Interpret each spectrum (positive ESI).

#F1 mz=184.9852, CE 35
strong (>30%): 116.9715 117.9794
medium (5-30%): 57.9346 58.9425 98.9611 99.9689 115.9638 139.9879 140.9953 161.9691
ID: Likely inorganic or metal-containing ion. (p = 0.80). Observed at 8.4 min.

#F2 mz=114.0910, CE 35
strong (>30%): 114.0910 [precursor]
medium (5-30%): 55.0540 [C4H7+ (loss of C2H5NO)] 83.9142
ID: Ion formula C6H12NO+; adduct and structure open. This scan alone may not settle the call. (p = 0.94) The spectrum may be mixed. Observed at 8.4 min.

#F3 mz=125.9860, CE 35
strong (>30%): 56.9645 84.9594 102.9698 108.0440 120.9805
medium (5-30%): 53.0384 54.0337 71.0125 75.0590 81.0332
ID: Likely calcium adduct ion: CaC3H4NO2+. (p = 0.65) The spectrum may be mixed. Observed at 8.4 min.

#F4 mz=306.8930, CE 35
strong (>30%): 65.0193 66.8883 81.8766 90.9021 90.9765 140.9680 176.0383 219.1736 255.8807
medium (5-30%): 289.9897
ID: Likely inorganic or metal-containing ion. (p = 0.65). Observed at 8.4 min.

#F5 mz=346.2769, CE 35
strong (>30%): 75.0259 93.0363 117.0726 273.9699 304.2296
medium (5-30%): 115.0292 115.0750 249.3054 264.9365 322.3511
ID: Mass differences fit C3H6 to 304.2296. Formula candidates: C19H40NO2S+ (55% of fragment height). Observed at 8.4 min.

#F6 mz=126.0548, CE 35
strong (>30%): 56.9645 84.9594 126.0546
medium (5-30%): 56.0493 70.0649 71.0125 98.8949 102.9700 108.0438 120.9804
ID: Likely formula C6H7NO2 ([M+H]+, ion C6H8NO2+). Some main peaks are unassigned, so the spectrum may be mixed. The spectrum may be mixed. Observed at 8.4 min.

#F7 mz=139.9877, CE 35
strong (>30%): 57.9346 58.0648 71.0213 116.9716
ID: Likely inorganic or metal-containing ion. This scan alone may not settle the call. (p = 0.78). Observed at 8.4 min.

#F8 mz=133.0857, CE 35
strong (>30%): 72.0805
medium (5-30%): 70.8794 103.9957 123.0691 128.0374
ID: Ion formula probably C6H13O3+. Some main peaks are unassigned, so the spectrum may be mixed. The spectrum may be mixed. Observed at 8.4 min.

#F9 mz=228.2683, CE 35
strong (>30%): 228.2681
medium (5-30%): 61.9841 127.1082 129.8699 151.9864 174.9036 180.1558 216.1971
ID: Ion formula probably C15H34N+. This scan alone may not settle the call. Observed at 8.4 min.

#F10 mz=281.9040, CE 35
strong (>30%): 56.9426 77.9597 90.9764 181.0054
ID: Likely inorganic or metal-containing ion. (p = 0.65). Observed at 8.4 min.

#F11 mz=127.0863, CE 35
strong (>30%): 85.0757 [C4H9N2+ (loss of C2H2O)]
medium (5-30%): 52.9061 55.9111 74.8941 74.9659
ID: Likely formula C6H10N2O ([M+H]+, ion C6H11N2O+). (p = 0.79). Observed at 8.5 min.

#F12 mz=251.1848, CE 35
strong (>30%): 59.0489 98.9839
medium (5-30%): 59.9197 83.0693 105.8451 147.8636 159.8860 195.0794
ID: Ion formula C12H27O5+; adduct and structure open. This scan alone may not settle the call. Some main peaks are unassigned, so the spectrum may be mixed. Observed at 8.5 min.

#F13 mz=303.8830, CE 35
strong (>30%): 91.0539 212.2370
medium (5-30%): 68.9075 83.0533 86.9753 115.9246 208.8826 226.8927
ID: Likely inorganic or metal-containing ion. This scan alone may not settle the call. (p = 0.78) The spectrum may be mixed. Observed at 8.5 min.

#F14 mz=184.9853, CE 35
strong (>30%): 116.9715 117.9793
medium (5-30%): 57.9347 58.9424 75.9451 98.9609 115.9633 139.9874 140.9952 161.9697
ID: Likely inorganic or metal-containing ion. (p = 0.80). Observed at 8.5 min.

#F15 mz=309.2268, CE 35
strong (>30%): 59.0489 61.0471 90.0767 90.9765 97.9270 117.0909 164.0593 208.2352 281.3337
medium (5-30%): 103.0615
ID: [M+H]+ of C15H32O6, probably PPG (5), CC(O)COC(C)COC(C)COC(C)COC(C)CO. Some main peaks are unassigned, so the spectrum may be mixed. Observed at 8.5 min.

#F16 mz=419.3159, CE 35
strong (>30%): 70.0049 71.0853 [C5H11+] 98.0168 149.0229 [C8H5O3+] 188.8476 215.2582 268.7916 316.1386
medium (5-30%): 178.0587
ID: Ion formula probably C26H43O4+. (p = 0.58). Observed at 8.5 min.
Ranked candidates for C26H42O4 [M+H]+: Diisononyl phthalate, CC(C)CCCCCCOC(=O)c1ccccc1C(=O)OCCCCCCC(C)C, p=26% | bis(4,5-dimethylheptyl) benzene-1,2-dicarboxylate, CCC(C)C(C)CCCOC(=O)c1ccccc1C(=O)OCCCC(C)C(C)CC, p=3% | not listed, p=71%

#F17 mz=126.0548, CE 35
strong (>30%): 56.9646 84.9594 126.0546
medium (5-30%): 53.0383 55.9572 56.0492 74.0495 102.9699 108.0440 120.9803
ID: Likely formula C6H7NO2 ([M+H]+, ion C6H8NO2+). The spectrum may be mixed. Observed at 8.5 min.

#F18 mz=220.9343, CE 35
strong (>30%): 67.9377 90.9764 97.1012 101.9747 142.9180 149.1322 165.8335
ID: Likely inorganic or metal-containing ion. (p = 0.65). Observed at 8.5 min.

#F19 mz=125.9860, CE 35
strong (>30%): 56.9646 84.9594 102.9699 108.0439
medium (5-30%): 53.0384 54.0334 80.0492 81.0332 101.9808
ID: Likely calcium adduct ion: CaC3H4NO2+. (p = 0.65) The spectrum may be mixed. Observed at 8.5 min.

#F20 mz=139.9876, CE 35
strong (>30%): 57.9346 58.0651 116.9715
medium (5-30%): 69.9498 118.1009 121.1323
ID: Likely inorganic or metal-containing ion. (p = 0.80). Observed at 8.5 min.

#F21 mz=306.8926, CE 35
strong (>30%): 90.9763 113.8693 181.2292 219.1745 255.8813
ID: Likely inorganic or metal-containing ion. (p = 0.80). Observed at 8.5 min.

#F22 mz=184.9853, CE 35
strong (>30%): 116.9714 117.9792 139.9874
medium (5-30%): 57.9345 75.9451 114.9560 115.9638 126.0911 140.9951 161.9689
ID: Likely inorganic or metal-containing ion. (p = 0.80). Observed at 8.5 min.

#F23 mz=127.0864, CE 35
strong (>30%): 85.0757 [C4H9N2+ (loss of C2H2O)]
medium (5-30%): 61.8964 67.0151 105.0911
ID: Likely formula C6H10N2O ([M+H]+, ion C6H11N2O+). (p = 0.79). Observed at 8.5 min.

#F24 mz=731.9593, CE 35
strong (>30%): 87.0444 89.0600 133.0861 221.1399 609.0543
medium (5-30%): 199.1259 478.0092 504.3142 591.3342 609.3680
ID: Unknown. The spectrum may be mixed. Observed at 8.5 min.

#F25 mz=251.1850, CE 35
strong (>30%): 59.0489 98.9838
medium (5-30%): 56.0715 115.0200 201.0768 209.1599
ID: Ion formula C12H27O5+; adduct and structure open. This scan alone may not settle the call. Some main peaks are unassigned, so the spectrum may be mixed. The spectrum may be mixed. Observed at 8.5 min.

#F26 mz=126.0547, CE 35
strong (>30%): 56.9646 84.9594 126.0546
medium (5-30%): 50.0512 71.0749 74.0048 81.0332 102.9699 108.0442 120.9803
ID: Likely formula C6H7NO2 ([M+H]+, ion C6H8NO2+). The spectrum may be mixed. Observed at 8.5 min.

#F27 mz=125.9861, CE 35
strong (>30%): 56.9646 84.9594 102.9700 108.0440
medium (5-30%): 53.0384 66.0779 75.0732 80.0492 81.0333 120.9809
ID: Likely calcium adduct ion: CaC3H4NO2+. (p = 0.65) The spectrum may be mixed. Observed at 8.5 min.

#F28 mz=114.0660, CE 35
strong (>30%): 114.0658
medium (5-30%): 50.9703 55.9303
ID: Ion formula probably C4H8N3O+. This scan alone may not settle the call. Observed at 8.6 min.

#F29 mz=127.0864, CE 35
strong (>30%): 85.0758 [C4H9N2+ (loss of C2H2O)]
medium (5-30%): 62.9185 116.8500
ID: Likely formula C6H10N2O ([M+H]+, ion C6H11N2O+). (p = 0.80). Observed at 8.6 min.

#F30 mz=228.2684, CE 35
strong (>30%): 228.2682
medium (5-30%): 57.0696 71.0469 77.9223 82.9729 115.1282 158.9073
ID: Ion formula probably C15H34N+. Observed at 8.6 min.

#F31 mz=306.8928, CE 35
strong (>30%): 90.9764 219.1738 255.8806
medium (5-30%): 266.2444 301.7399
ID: Likely inorganic or metal-containing ion. This scan alone may not settle the call. (p = 0.78). Observed at 8.6 min.

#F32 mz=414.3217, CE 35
strong (>30%): 89.0594 121.0644 [C8H9O+] 271.1538 [C14H23O5+] 329.2280 [C18H33O5+ (loss of C5H11N)] 329.3998
medium (5-30%): 233.8722
ID: Ion formula probably C23H44NO5+. (p = 0.79). Observed at 8.6 min.

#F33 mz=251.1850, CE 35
strong (>30%): 59.0489 [C3H7O+] 98.9839
medium (5-30%): 175.9197 198.9466 222.8841
ID: Ion formula probably C12H27O5+. This scan alone may not settle the call. (p = 0.82). Observed at 8.6 min.
Ranked candidates for C12H26O5 [M+H]+: Tetrapropylene glycol, CC(O)COC(C)COC(C)COC(C)CO, p=29% | CC(O)COC(C)COCC(C)OCC(C)O, p=3% | not listed, p=68%

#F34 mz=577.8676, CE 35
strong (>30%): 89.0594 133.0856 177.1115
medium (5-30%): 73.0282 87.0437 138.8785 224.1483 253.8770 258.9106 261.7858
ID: Unassigned. The spectrum may be mixed. Observed at 8.6 min.

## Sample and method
Mass spectrometer: Obitrap ID-X Tribrid
Method: HILIC, positive ESI, metabolomics
Run type: blank
Study: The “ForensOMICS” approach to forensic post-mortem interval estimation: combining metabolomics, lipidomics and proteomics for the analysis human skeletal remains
